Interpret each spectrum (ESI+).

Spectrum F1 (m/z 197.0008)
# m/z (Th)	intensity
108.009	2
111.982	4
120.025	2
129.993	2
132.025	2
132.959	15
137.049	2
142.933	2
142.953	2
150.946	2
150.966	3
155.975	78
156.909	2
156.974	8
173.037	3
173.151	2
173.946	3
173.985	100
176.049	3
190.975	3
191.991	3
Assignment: Likely inorganic or metal-containing ion. (p = 0.80). Retention 0.4 min.

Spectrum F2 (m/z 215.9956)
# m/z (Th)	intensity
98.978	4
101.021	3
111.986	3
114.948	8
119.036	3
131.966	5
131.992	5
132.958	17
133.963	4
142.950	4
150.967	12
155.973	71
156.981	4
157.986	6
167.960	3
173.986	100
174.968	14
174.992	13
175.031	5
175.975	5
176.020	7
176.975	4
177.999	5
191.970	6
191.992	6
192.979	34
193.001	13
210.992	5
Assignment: Likely inorganic or metal-containing ion. (p = 0.80). Retention 0.4 min.

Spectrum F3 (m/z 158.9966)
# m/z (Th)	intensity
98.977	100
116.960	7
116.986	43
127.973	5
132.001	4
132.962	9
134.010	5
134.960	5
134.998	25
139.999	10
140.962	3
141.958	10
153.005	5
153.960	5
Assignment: Likely inorganic or metal-containing ion. (p = 0.80). Retention 0.4 min.

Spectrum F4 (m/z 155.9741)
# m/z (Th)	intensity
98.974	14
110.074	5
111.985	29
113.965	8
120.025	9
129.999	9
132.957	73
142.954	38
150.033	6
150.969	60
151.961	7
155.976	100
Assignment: Likely inorganic or metal-containing ion. (p = 0.80). Retention 0.4 min.

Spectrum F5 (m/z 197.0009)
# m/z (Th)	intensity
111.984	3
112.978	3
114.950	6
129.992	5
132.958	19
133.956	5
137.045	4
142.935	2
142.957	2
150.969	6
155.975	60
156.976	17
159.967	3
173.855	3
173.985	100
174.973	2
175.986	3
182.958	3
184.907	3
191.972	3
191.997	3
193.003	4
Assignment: Likely inorganic or metal-containing ion. (p = 0.80). Retention 0.5 min.

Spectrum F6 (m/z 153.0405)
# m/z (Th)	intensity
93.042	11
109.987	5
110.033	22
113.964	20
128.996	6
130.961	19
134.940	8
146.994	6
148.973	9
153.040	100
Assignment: Tentative composition C5H5N4O2+. Retention 0.5 min.

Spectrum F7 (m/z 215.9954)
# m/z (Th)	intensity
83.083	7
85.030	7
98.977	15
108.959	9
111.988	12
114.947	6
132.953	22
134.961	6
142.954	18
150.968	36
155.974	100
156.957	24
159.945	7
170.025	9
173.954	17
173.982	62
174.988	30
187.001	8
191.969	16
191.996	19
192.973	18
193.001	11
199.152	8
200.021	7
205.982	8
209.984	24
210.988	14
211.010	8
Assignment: Tentative composition C7H6NO5S+. A better scan would help confirm this. Some main peaks are unassigned, so the spectrum may be mixed. Retention 0.5 min.

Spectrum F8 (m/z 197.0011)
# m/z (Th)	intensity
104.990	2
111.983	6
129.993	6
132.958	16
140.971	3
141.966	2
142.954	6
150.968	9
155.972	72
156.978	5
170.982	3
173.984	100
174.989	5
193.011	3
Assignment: Likely inorganic or metal-containing ion. (p = 0.80). Retention 0.5 min.

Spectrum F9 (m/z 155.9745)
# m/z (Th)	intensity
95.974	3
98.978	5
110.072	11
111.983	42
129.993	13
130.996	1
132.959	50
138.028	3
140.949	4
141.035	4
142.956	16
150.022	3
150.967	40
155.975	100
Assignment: Likely inorganic or metal-containing ion. (p = 0.80). Retention 0.5 min.

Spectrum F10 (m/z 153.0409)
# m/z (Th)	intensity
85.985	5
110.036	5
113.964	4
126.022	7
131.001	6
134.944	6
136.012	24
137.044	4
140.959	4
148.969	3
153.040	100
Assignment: Tentative composition C5H5N4O2+. Retention 0.5 min.

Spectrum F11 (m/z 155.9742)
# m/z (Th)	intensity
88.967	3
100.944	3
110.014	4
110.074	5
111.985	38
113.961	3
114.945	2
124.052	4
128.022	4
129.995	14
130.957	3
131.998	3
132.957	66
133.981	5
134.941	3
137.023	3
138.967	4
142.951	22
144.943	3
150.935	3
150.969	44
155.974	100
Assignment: Likely inorganic or metal-containing ion. (p = 0.80). Retention 0.5 min.

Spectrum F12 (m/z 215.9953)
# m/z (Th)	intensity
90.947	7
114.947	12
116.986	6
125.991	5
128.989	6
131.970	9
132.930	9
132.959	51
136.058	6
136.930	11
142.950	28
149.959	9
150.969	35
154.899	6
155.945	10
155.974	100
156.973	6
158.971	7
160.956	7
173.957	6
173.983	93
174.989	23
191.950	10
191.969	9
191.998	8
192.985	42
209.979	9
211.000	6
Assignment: Likely inorganic or metal-containing ion. (p = 0.80). Retention 0.5 min.

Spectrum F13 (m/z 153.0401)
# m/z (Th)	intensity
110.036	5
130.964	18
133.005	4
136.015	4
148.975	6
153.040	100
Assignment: Ion C5H5N4O2+, likely [M+H]+ of C5H4N4O2; structure open. Retention 0.5 min.

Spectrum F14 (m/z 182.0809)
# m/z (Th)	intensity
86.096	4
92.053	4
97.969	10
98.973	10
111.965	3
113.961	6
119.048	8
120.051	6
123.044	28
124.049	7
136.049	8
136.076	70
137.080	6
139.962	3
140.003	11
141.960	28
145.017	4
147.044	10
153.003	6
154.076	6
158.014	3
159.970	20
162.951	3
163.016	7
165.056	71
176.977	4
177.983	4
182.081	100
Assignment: The ion is C9H12NO3+. A better scan would help confirm this. Retention 0.5 min.

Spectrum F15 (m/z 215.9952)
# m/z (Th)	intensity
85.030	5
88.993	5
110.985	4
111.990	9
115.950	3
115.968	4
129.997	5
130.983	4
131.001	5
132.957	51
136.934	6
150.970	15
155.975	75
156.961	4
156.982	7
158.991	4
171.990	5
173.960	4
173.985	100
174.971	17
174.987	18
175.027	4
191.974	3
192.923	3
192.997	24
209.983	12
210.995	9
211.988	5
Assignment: Likely inorganic or metal-containing ion. (p = 0.80). Retention 0.6 min.

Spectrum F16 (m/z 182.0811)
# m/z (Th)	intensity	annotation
97.969	11
98.977	9
113.962	6
119.049	11	C8H7O+ (loss of CH5NO2)
120.977	4
121.060	2
121.997	3
123.044	12	C7H7O2+ (loss of C2H5NO)
125.938	3
132.001	3
136.075	72	C8H10NO+ tyrosine immonium
137.075	6
140.003	5
141.056	3
141.958	17
147.045	9	C9H7O2+ (loss of H2O + NH3)
148.049	3
158.012	6
159.968	26
160.985	4
161.023	3
162.991	4
165.054	89	C9H9O3+ (loss of NH3)
166.062	5
177.025	3
177.979	3
179.039	3
182.081	100	precursor
Assignment: [M+H]+ of C9H11NO3: Tyrosine, NC(Cc1ccc(O)cc1)C(=O)O. Class: Carboxylic acids and derivatives. A better scan would help confirm this. (p = 0.91). Retention 0.6 min.
Candidates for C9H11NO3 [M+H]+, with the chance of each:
- 91% Tyrosine, NC(Cc1ccc(O)cc1)C(=O)O
- 9% something else

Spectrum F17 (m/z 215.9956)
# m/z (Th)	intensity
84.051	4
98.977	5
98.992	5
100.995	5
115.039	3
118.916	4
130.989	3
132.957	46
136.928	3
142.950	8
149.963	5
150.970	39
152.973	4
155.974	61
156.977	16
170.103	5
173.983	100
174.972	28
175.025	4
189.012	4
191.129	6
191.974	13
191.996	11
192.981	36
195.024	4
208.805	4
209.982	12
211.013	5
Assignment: Likely inorganic or metal-containing ion. (p = 0.80). Retention 0.6 min.

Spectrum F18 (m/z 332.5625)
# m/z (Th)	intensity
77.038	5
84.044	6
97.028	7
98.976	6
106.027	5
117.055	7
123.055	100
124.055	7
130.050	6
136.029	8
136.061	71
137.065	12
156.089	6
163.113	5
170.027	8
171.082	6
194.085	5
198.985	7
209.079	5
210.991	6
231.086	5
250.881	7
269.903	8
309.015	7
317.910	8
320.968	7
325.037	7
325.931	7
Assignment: Formula: undetermined. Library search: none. Retention 0.6 min.

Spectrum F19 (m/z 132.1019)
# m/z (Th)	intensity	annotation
84.959	2
85.065	2
86.097	100	C5H12N+ (loss of CH2O2)
87.101	10
90.950	5
114.096	3
121.951	2
132.101	96	precursor
Assignment: Tentatively Leucine, CC(C)CC(N)C(=O)O or a related isomer (C6H13NO2, [M+H]+). Class: Carboxylic acids and derivatives. A better scan would help confirm this. (p = 0.56). Retention 0.6 min.
Candidates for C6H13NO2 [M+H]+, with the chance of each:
- 56% Leucine, CC(C)CC(N)C(=O)O
- 5% Isoleucine, CCC(C)C(N)C(=O)O
- 39% something else

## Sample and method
MS platform: maXis
Study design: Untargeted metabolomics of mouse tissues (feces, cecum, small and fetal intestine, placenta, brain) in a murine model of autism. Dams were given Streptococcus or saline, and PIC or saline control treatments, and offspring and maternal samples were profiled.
Run type: pooled QC
Study: CalTech murine model autism study
Tags: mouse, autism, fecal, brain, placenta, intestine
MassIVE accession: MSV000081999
